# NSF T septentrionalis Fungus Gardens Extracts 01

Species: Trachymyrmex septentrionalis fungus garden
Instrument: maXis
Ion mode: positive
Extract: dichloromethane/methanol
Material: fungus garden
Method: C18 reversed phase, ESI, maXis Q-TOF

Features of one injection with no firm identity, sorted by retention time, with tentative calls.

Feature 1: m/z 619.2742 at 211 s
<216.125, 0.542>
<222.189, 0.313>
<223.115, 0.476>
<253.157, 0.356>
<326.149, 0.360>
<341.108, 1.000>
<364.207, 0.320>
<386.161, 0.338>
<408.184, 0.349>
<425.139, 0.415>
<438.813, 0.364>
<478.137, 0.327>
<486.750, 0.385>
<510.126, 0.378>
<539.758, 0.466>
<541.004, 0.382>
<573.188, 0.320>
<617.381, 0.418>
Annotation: Formula: undetermined. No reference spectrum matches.

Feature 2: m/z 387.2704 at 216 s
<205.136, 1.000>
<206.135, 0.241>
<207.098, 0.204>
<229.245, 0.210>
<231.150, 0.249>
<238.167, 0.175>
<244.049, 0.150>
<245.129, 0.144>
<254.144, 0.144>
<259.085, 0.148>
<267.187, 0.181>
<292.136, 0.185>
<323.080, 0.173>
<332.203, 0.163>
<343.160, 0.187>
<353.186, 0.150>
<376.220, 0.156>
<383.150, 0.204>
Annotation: Best ion formula, uncertain: C20H36N4NaO2+. This scan alone may not settle the call. Much of the strong signal is not assigned to this ion.

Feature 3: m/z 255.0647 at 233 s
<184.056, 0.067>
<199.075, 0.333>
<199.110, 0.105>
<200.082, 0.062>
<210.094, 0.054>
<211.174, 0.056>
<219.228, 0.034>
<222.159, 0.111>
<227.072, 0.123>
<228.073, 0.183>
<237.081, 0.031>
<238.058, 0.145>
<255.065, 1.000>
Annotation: Composition C15H11O4+; not identified further.

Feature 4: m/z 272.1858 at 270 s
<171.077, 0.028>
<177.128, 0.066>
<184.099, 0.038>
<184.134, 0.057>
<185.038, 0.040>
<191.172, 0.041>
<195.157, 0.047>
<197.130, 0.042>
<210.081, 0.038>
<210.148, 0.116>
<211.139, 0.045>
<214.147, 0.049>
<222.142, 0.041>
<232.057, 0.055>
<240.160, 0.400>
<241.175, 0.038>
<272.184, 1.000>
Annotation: Best ion formula, uncertain: C14H26NO4+. Another ion of the same compound would help confirm this. Estimated probability 0.50.
Assigned peaks: m/z 177.128 C12H17O+ (C2H9NO3 lost); m/z 184.134 C10H18NO2+ (C4H8O2 lost); m/z 210.148 C12H20NO2+ (C2H6O2 lost); m/z 240.160 C13H22NO3+ (CH4O lost); m/z 272.184 C14H26NO4+ precursor

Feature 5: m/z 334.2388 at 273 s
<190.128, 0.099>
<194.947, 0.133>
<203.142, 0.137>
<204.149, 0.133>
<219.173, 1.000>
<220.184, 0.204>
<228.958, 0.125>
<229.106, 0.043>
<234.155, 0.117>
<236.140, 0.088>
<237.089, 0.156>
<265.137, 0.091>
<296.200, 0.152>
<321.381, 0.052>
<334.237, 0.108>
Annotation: Best ion formula, uncertain: C20H32NO3+. This scan alone may not settle the call. Estimated probability 0.79.
Assigned peaks: m/z 203.142 C14H19O+; m/z 219.173 C15H23O+; m/z 334.237 C20H32NO3+ precursor

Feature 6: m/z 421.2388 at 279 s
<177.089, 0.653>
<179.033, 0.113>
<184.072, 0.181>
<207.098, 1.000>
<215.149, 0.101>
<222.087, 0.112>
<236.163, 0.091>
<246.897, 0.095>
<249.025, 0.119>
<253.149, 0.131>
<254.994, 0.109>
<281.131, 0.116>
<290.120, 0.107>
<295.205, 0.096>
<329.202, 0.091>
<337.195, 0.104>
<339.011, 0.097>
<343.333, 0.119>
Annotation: [M+H]+ of C16H32N6O7; best candidate, uncertain: COCOCN(COC)c1nc(N(COC)COC)nc(N(COC)COC)n1. This scan alone may not settle the call. Estimated probability 0.63.
Structure candidates for C16H32N6O7 [M+H]+, most likely first: COCOCN(COC)c1nc(N(COC)COC)nc(N(COC)COC)n1 63%; other 37%
Assigned peaks: m/z 184.072 C7H10N3O3+; m/z 215.149 C9H19N4O2+; m/z 222.087 C10H12N3O3+; m/z 329.202 C11H29N4O7+ (C5H4N2 lost)

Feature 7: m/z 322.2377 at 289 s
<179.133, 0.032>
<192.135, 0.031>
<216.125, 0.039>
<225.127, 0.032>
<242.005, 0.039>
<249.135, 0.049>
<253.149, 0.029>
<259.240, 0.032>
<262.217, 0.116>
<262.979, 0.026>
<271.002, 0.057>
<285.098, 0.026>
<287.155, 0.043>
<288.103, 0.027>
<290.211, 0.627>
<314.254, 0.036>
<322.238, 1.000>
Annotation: Likely formula C19H31NO3 ([M+H]+, ion C19H32NO3+). Estimated probability 0.72.
Assigned peaks: m/z 262.217 C17H28NO+ (C2H4O2 lost); m/z 290.211 C18H28NO2+ (CH4O lost); m/z 322.238 C19H32NO3+ precursor

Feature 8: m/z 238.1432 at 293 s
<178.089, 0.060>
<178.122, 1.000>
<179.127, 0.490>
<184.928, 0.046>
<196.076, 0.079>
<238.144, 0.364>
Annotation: Likely formula C13H19NO3 ([M+H]+, ion C13H20NO3+). Estimated probability 0.81.
Assigned peaks: m/z 178.122 C11H16NO+ (C2H4O2 lost); m/z 238.144 C13H20NO3+ precursor

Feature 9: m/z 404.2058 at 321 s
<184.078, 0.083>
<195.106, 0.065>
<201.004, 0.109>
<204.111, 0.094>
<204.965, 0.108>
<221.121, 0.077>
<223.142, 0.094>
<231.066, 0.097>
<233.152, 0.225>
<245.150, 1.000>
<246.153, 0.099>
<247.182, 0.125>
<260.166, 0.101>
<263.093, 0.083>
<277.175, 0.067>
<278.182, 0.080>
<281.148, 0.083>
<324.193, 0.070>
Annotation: Best ion formula, uncertain: C22H30NO6+. This scan alone may not settle the call. Much of the strong signal is not assigned to this ion.

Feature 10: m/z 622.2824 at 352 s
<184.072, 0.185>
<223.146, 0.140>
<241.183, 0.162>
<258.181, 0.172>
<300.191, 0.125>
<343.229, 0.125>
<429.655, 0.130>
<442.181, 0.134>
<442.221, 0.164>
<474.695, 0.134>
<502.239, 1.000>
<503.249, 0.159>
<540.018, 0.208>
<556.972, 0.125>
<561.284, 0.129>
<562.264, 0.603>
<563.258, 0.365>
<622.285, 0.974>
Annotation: Best ion formula, uncertain: C29H45NNaO12+. This scan alone may not settle the call. Estimated probability 0.71.
Assigned peaks: m/z 241.183 C17H23N+•; m/z 442.221 C23H33NNaO6+; m/z 502.239 C25H37NNaO8+; m/z 503.249 C24H39O11+; m/z 622.285 C29H45NNaO12+ precursor

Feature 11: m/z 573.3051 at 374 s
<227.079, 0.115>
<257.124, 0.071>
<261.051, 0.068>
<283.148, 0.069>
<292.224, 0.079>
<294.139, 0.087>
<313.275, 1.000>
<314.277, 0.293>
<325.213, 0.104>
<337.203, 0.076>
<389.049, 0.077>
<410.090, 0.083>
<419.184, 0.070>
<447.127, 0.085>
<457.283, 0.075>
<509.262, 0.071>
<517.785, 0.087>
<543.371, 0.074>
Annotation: A weak lead: LPI 16:0, C25H49O12P, [M+H]+. This scan alone may not settle the call. Estimated probability 0.68.
Assigned peaks: m/z 257.124 C9H21O8+; m/z 261.051 C10H14O6P+; m/z 283.148 C22H19+; m/z 313.275 C19H37O3+; m/z 325.213 C15H34O5P+

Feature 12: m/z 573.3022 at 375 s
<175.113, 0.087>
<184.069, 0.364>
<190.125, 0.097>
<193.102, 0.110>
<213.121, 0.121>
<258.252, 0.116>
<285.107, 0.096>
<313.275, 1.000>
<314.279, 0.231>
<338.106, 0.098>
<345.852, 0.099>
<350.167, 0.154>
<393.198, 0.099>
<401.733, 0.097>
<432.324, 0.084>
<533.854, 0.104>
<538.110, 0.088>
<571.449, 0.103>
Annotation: Best ion formula, uncertain: C25H50O12P+. This scan alone may not settle the call.

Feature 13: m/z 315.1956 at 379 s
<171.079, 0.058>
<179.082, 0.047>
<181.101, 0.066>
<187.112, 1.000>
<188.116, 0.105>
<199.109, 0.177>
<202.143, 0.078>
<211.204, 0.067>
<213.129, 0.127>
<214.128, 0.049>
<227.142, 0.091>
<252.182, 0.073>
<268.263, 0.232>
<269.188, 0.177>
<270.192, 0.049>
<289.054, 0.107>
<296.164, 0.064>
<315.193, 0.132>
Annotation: Tentatively CC(C)c1ccc2c(c1)C(=O)CC1C(C)(C(=O)O)CCCC21C or a related isomer (C20H26O3, [M+H]+). Likely class: Prenol lipids. Estimated probability 0.65.
Structure candidates for C20H26O3 [M+H]+, most likely first: CC(C)c1ccc2c(c1)C(=O)CC1C(C)(C(=O)O)CCCC21C 43%; other 57%
Assigned peaks: m/z 181.101 C14H13+; m/z 187.112 C13H15O+; m/z 227.142 C16H19O+ (C4H8O2 lost); m/z 315.193 C20H27O3+ precursor

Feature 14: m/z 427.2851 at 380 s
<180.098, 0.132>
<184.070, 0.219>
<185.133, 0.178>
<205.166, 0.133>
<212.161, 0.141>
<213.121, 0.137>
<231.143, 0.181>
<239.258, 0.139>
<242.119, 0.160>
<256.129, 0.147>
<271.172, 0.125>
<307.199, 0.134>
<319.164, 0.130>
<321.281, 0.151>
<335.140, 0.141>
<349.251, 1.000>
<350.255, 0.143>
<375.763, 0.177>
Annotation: Best ion formula, uncertain: C27H39O4+. This scan alone may not settle the call. Much of the strong signal is not assigned to this ion.

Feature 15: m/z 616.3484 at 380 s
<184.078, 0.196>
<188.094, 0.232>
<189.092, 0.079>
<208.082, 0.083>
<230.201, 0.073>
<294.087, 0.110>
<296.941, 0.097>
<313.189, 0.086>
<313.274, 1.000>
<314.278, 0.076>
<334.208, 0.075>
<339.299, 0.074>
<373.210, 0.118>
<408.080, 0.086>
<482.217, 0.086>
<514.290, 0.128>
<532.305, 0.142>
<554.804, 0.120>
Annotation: Best ion formula, uncertain: C27H55NO12P+. This scan alone may not settle the call. Estimated probability 0.75.
Structure candidates for C27H54NO12P [M+H]+, most likely first: CCCCCCCCCCCCCCCC(=O)OCC(O)COP(=O)(O)OCCNCC1(O)OCC(O)C(O)C1O 9%; CCCCCCCCCCCCCCCC(=O)OC(CO)COP(=O)(O)OCCNCC1(O)OCC(O)C(O)C1O 5%; other 86%
Assigned peaks: m/z 208.082 C7H14NO6+; m/z 294.087 C14H17NO4P+; m/z 313.274 C19H37O3+; m/z 373.210 C18H31NO7+•; m/z 532.305 C26H47NO8P+ (CH8O4 lost)

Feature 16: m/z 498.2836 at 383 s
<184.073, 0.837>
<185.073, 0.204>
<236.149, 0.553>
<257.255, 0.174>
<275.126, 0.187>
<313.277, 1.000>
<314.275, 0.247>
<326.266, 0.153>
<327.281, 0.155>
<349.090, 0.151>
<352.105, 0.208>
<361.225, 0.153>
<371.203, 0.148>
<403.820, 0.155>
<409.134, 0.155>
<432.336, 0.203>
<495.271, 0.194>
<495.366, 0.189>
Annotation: Best ion formula, uncertain: C22H45NO9P+. This scan alone may not settle the call.

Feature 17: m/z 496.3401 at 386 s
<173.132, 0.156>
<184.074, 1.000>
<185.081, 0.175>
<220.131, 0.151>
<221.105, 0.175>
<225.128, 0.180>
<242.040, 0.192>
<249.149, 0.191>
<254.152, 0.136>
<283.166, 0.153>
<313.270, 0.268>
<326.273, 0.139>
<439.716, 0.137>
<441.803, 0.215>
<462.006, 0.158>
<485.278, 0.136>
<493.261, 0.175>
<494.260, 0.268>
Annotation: Best ion formula, uncertain: C24H51NO7P+.

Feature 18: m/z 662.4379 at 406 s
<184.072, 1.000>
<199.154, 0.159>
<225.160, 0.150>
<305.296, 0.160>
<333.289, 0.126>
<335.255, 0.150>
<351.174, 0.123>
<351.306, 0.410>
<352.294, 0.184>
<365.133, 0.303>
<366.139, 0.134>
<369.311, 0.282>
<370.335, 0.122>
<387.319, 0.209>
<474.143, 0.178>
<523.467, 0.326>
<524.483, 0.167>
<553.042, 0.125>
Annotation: A weak lead: PS 28:0, C34H66NO10P, [M+H-H2O]+.

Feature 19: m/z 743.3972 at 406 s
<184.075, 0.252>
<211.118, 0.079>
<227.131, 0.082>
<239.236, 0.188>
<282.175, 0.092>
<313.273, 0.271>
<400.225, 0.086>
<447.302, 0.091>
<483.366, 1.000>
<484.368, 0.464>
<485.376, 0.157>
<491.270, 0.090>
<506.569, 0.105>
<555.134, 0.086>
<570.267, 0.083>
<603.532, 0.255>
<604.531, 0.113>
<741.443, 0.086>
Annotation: Probably PI 25:1;O2, C34H63O15P, as [M+H]+. Estimated probability 0.83.
Assigned peaks: m/z 211.118 C8H19O6+; m/z 239.236 C16H31O+; m/z 313.273 C19H37O3+; m/z 483.366 C28H51O6+; m/z 485.376 C28H54O4P+

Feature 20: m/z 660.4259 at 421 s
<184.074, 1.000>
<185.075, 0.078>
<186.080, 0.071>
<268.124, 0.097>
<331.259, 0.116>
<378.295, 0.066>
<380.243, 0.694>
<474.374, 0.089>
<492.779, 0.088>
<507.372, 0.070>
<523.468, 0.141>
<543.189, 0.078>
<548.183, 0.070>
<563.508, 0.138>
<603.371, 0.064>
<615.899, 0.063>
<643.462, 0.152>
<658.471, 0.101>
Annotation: Best ion formula, uncertain: C34H63NO9P+. This scan alone may not settle the call.

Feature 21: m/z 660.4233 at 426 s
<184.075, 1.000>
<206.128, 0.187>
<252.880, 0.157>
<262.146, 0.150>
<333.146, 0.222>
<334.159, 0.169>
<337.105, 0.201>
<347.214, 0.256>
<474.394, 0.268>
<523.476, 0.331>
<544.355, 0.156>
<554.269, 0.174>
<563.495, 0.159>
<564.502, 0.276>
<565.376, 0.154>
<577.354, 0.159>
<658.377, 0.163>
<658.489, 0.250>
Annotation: Best ion formula, uncertain: C34H63NO9P+. This scan alone may not settle the call.

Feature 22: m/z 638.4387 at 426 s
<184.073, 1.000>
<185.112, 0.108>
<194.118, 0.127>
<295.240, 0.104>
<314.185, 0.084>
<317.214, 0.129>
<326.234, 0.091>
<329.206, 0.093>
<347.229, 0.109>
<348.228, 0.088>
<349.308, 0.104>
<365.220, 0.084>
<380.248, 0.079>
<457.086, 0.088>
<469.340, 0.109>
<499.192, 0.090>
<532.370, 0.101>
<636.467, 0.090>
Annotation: A weak lead: PS O-26:0, C32H64NO9P, [M+H]+. Estimated probability 0.58.
Assigned peaks: m/z 184.073 C5H15NO4P+; m/z 194.118 C11H16NO2+; m/z 295.240 C15H36O3P+; m/z 317.214 C23H27N+•; m/z 348.228 C17H35NO4P+; m/z 349.308 C23H41O2+; m/z 469.340 C26H47NO6+•

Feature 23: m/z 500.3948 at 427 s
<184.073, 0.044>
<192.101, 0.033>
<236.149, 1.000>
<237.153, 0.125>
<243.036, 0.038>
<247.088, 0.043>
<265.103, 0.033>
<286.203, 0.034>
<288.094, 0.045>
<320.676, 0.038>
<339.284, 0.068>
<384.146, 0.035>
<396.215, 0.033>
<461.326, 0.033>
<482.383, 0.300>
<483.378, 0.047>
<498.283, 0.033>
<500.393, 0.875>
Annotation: Likely formula C28H53NO6 ([M+H]+, ion C28H54NO6+). Estimated probability 0.81.
Assigned peaks: m/z 236.149 C10H22NO5+; m/z 482.383 C28H52NO5+ (H2O lost); m/z 500.393 C28H54NO6+ precursor

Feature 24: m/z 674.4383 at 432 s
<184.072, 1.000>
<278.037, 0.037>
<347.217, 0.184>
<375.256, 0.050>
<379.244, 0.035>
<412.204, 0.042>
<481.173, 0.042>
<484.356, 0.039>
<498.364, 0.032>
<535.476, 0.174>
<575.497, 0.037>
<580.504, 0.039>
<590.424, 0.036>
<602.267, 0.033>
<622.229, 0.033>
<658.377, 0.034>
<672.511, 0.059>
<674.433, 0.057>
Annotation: Probably PS 29:1, C35H66NO10P, as [M+H-H2O]+. Estimated probability 0.75.
Assigned peaks: m/z 184.072 C5H15NO4P+; m/z 674.433 C35H65NO9P+ precursor

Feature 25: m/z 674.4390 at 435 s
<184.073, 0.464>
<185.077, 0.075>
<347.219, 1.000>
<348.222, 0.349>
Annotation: Best ion formula, uncertain: C35H65NO9P+.
